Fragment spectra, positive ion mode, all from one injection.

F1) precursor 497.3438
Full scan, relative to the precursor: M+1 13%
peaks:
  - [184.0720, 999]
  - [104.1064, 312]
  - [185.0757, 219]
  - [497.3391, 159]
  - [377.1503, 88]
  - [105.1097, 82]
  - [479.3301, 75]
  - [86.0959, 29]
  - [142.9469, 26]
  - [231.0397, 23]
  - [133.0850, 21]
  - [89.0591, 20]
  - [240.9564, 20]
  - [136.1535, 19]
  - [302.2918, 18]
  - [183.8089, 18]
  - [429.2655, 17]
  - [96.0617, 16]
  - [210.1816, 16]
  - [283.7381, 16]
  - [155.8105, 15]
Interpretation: Composition C24H51NO7P+; not identified further. Likely class: Glycerophospholipids. The selected precursor is its M+1 isotope peak. (p = 0.97). Observed at 4.3 min. Energy setting: 27.

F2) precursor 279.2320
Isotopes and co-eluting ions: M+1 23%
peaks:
  - [149.0224, 999]
  - [95.0851, 388, "C7H11+"]
  - [81.0695, 323, "C6H9+"]
  - [80.9475, 292]
  - [109.1006, 214, "C8H13+"]
  - [147.1158, 175, "C11H15+"]
  - [135.1161, 117, "C10H15+"]
  - [99.0797, 111, "C6H11O+"]
  - [123.1159, 104, "C9H15+"]
  - [121.1003, 103, "C9H13+"]
  - [107.0848, 87, "C8H11+"]
  - [279.2302, 81, "precursor"]
  - [93.0692, 77, "C7H9+"]
  - [137.1316, 74, "C10H17+"]
  - [165.1261, 72, "C11H17O+"]
  - [131.0845, 71, "C10H11+"]
  - [173.1313, 58]
  - [79.0537, 56, "C6H7+"]
  - [133.1004, 54, "C10H13+"]
  - [261.2196, 51, "C18H29O+"]
  - [119.0848, 47, "C9H11+"]
  - [169.1210, 45, "C10H17O2+"]
  - [149.1312, 44, "C11H17+"]
  - [91.0535, 44, "C7H7+"]
  - [159.1153, 43]
  - [127.1109, 41, "C8H15O+"]
  - [97.0639, 41, "C6H9O+"]
  - [153.1262, 41, "C10H17O+"]
Interpretation: Composition C18H31O2+; not identified further. Likely class: Fatty Acyls. (p = 1.00). Observed at 4.3 min. Energy setting: 27.

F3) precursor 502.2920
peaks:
  - [133.1004, 999, "C10H13+"]
  - [149.0952, 268, "C10H13O+"]
  - [171.1005, 233, "C9H15O3+"]
  - [189.1109, 163, "C9H17O4+"]
  - [153.0900, 103, "C9H13O2+"]
  - [111.0799, 69, "C7H11O+"]
  - [459.2453, 68, "C21H41NaO7P+"]
  - [127.0746, 39]
  - [85.0644, 37]
  - [147.0796, 33]
  - [109.0642, 29]
  - [91.0538, 26]
  - [339.2868, 23]
  - [125.0954, 21]
  - [129.0902, 17]
  - [81.0695, 16]
  - [135.0797, 16]
  - [93.0695, 15]
  - [337.1985, 13]
  - [107.0850, 13]
  - [95.0851, 12]
  - [441.2344, 12]
  - [85.0280, 12]
  - [120.9654, 12]
  - [502.2872, 11, "precursor"]
  - [123.0796, 11]
  - [164.0072, 10]
Interpretation: Likely formula C23H46NO7P ([M+Na]+, ion C23H46NNaO7P+). Likely class: Glycerophospholipids. A better scan would help confirm this. (p = 0.92) The spectrum may be mixed. Observed at 4.3 min. Energy setting: 27.

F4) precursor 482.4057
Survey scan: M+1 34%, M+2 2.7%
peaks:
  - [133.0851, 999]
  - [89.0593, 957]
  - [283.1732, 699, "C12H27O7+"]
  - [177.1110, 310]
  - [341.2934, 222]
  - [310.3089, 85]
  - [195.1217, 80, "C8H19O5+"]
  - [239.1470, 57, "C10H23O6+"]
  - [339.2876, 53]
  - [151.0952, 39]
  - [340.2910, 29]
  - [221.1364, 27]
  - [278.8907, 26]
  - [220.9330, 22]
  - [361.0782, 20]
  - [441.2848, 18]
  - [224.7984, 17]
  - [345.3460, 17]
  - [90.8608, 17]
  - [288.9212, 17]
  - [402.8472, 17]
  - [82.9483, 16]
  - [113.8750, 15]
Interpretation: Likely formula C25H52O7 ([M+NH4]+, ion C25H56NO7+). Likely class: Organooxygen compounds. (p = 0.87). Observed at 4.3 min. Energy setting: 27.
Chance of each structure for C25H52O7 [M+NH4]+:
CCCCCCCCCCCCCOCCOCCOCCOCCOCCOCCO 0.27
CCCCCCCCCCCC(C)OCCOCCOCCOCCOCCOCCO (in silico) 0.08
something else 0.65

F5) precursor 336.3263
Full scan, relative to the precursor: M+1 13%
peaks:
  - [103.0748, 999]
  - [95.0850, 723, "C7H11+"]
  - [81.0696, 690, "C6H9+"]
  - [109.1006, 609, "C8H13+"]
  - [97.1005, 517, "C7H13+"]
  - [319.2973, 447, "C22H39O+"]
  - [83.0849, 425, "C6H11+"]
  - [85.1005, 391, "C6H13+"]
  - [123.1158, 388, "C9H15+"]
  - [135.1158, 322, "C10H15+"]
  - [301.2883, 313, "C22H37+"]
  - [336.3232, 308, "precursor"]
  - [147.1158, 284, "C11H15+"]
  - [89.0591, 277]
  - [133.1003, 264, "C10H13+"]
  - [100.0750, 209, "C5H10NO+"]
  - [93.0693, 187, "C7H9+"]
  - [121.1000, 185, "C9H13+"]
  - [107.0848, 169, "C8H11+"]
  - [149.1315, 158, "C11H17+"]
  - [137.1313, 138, "C10H17+"]
  - [80.9472, 136]
  - [151.0960, 131]
  - [161.1314, 130, "C12H17+"]
  - [200.0388, 130]
  - [114.0905, 124, "C6H12NO+"]
  - [91.0535, 120, "C7H7+"]
  - [83.1010, 119]
Interpretation: Composition C22H42NO+; not identified further. (p = 0.94). Observed at 4.3 min. Energy setting: 27.

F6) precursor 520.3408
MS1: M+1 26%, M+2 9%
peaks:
  - [184.0721, 999, "C5H15NO4P+"]
  - [104.1064, 111, "C5H14NO+"]
  - [520.3357, 37, "precursor"]
  - [502.3264, 30]
  - [86.0960, 27]
Interpretation: Likely formula C26H50NO7P ([M+H]+, ion C26H51NO7P+). Likely class: Glycerophospholipids. (p = 0.96). Observed at 4.3 min. Energy setting: 27.

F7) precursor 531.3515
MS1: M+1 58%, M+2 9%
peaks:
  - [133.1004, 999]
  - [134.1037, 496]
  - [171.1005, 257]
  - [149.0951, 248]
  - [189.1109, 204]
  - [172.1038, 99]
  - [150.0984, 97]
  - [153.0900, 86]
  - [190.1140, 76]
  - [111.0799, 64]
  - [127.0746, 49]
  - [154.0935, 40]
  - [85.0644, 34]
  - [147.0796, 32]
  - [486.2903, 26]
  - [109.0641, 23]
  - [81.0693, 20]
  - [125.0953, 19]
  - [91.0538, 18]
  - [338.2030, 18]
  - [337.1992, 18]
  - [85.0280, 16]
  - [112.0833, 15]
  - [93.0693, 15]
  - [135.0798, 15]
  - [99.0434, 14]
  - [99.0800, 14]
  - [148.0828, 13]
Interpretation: Tentative composition C31H48NO6+. The selected precursor is its M+1 isotope peak. (p = 0.80). Observed at 4.3 min. Energy setting: 27.

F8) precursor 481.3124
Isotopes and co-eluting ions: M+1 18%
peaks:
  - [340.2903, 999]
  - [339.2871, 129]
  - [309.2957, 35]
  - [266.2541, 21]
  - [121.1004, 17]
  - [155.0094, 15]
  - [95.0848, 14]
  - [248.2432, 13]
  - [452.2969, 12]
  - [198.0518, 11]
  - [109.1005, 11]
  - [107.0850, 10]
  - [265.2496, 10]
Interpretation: Composition C23H47NO7P+; not identified further. The selected precursor is its M+1 isotope peak. Observed at 4.3 min. Energy setting: 27.

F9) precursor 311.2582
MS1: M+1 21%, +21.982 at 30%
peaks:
  - [95.0851, 999, "C7H11+"]
  - [147.1159, 898, "C11H15+"]
  - [99.0799, 771, "C6H11O+"]
  - [109.1006, 695, "C8H13+"]
  - [81.0695, 645, "C6H9+"]
  - [209.1157, 621]
  - [279.2299, 594, "C18H31O2+"]
  - [135.1159, 384, "C10H15+"]
  - [261.2195, 356, "C18H29O+"]
  - [121.1004, 314, "C9H13+"]
  - [107.0850, 294, "C8H11+"]
  - [243.2094, 293, "C18H27+"]
  - [123.1161, 288, "C9H15+"]
  - [169.1213, 285, "C10H17O2+"]
  - [165.1263, 277, "C11H17O+"]
  - [97.1007, 276, "C7H13+"]
  - [237.1103, 261]
  - [125.0953, 238, "C8H13O+"]
  - [93.0693, 234, "C7H9+"]
  - [153.1265, 217, "C10H17O+"]
  - [83.0851, 215, "C6H11+"]
  - [173.1311, 192]
  - [119.0846, 188, "C9H11+"]
  - [145.1004, 187, "C11H13+"]
  - [149.1316, 174, "C11H17+"]
  - [137.1317, 168, "C10H17+"]
  - [163.1472, 153, "C12H19+"]
  - [161.1318, 146, "C12H17+"]
Interpretation: Tentatively the lipid FA 18:2;O methyl ester (C19H34O3, [M+H]+). (p = 0.52). Observed at 4.3 min. Energy setting: 27.

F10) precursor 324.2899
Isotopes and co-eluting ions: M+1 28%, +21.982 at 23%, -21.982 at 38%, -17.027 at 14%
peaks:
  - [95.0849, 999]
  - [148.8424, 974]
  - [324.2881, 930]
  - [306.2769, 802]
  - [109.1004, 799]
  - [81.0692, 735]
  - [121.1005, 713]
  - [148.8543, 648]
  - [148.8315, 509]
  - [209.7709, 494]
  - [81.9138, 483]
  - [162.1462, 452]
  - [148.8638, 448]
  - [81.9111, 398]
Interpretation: Composition C20H38NO2+; not identified further. A better scan would help confirm this. Observed at 4.3 min. Energy setting: 27.

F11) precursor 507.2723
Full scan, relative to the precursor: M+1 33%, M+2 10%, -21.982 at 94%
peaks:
  - [507.2684, 999, "precursor"]
  - [359.1805, 30, "C19H28NaO5+"]
  - [387.1791, 6, "C22H27O6+"]
  - [273.1081, 6, "C14H18NaO4+"]
Interpretation: [M+Na]+ of C29H40O6; best candidate, uncertain: CCCc1ccc(C2OC(C(O)CO)C3OC(c4ccc(CCC)cc4)OC(CCC)C3O2)cc1. (p = 0.55). Observed at 4.3 min. Energy setting: 27.
Chance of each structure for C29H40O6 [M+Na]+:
CCCc1ccc(C2OC(C(O)CO)C3OC(c4ccc(CCC)cc4)OC(CCC)C3O2)cc1 0.55
something else 0.45

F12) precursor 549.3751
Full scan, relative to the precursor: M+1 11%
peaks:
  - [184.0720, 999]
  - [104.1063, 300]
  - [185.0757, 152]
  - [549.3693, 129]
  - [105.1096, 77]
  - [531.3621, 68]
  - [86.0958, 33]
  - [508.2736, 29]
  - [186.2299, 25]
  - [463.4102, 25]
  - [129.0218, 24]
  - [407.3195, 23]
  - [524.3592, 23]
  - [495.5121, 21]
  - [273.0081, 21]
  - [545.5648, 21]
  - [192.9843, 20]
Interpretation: Tentatively the lipid LPC 20:2 (C28H54NO7P, [M+H]+). The selected precursor is its M+1 isotope peak. (p = 0.62). Observed at 4.3 min. Energy setting: 27.

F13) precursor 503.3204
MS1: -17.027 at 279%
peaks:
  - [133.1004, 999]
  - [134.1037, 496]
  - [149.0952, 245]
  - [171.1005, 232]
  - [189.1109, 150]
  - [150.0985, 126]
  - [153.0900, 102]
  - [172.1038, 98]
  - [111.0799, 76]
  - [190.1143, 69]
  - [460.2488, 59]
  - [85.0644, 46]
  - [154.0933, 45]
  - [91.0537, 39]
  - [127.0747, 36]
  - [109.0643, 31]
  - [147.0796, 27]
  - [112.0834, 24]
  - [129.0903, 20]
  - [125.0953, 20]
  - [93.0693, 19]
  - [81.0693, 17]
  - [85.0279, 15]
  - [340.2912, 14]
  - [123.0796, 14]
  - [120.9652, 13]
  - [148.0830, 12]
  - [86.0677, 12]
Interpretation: Likely CCCc1ccc(C2OC(C(O)CO)C3OC(c4ccc(CCC)cc4)OC(CCC)C3O2)cc1 (C29H40O6, [M+NH4]+). Likely class: Benzene and substituted derivatives. The selected precursor is its M+1 isotope peak. (p = 0.75). Observed at 4.3 min. Energy setting: 27.

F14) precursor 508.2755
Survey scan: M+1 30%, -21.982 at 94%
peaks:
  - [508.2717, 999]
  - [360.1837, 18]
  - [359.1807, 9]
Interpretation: [M+Na]+ of C29H40O6; best candidate, uncertain: CCCc1ccc(C2OC(C(O)CO)C3OC(c4ccc(CCC)cc4)OC(CCC)C3O2)cc1. The selected precursor is its M+1 isotope peak. (p = 0.51). Observed at 4.3 min. Energy setting: 27.

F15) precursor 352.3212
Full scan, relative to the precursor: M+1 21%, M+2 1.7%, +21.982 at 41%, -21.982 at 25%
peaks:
  - [95.0851, 999, "C7H11+"]
  - [335.2923, 818, "C22H39O2+"]
  - [81.0695, 755, "C6H9+"]
  - [109.1006, 702, "C8H13+"]
  - [123.1161, 457, "C9H15+"]
  - [317.2822, 247, "C22H37O+"]
  - [137.1318, 235, "C10H17+"]
  - [121.1004, 182, "C9H13+"]
  - [97.1009, 172, "C7H13+"]
  - [135.1159, 166, "C10H15+"]
  - [141.1264, 164, "C9H17O+"]
  - [83.0850, 149, "C6H11+"]
  - [107.0849, 124, "C8H11+"]
  - [149.1315, 116, "C11H17+"]
  - [161.1314, 105, "C12H17+"]
  - [133.1004, 104, "C10H13+"]
  - [173.1314, 98, "C13H17+"]
  - [179.1419, 96, "C12H19O+"]
  - [111.1162, 74, "C8H15+"]
  - [299.2720, 73, "C22H35+"]
  - [195.1730, 70, "C13H23O+"]
  - [90.9761, 68]
  - [177.1626, 67, "C13H21+"]
  - [163.1469, 63, "C12H19+"]
  - [93.0692, 61, "C7H9+"]
  - [153.1260, 61, "C10H17O+"]
  - [352.3185, 59, "precursor"]
  - [289.2873, 59, "C21H37+"]
Interpretation: Tentatively the lipid FA 22:3 (C22H38O2, [M+NH4]+). (p = 0.55). Observed at 4.3 min. Energy setting: 27.

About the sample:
Organism: Helicoverpa armigera
Mass spectrometer: Thermo Fusion Tribrid Orbitrap
Time: mid response (12-24 h)
Material: whole larvae
Treatment: artificial diet (control)
Method: positive mode
Medium: artificial diet
Sample metadata: sample source: Mid
Title: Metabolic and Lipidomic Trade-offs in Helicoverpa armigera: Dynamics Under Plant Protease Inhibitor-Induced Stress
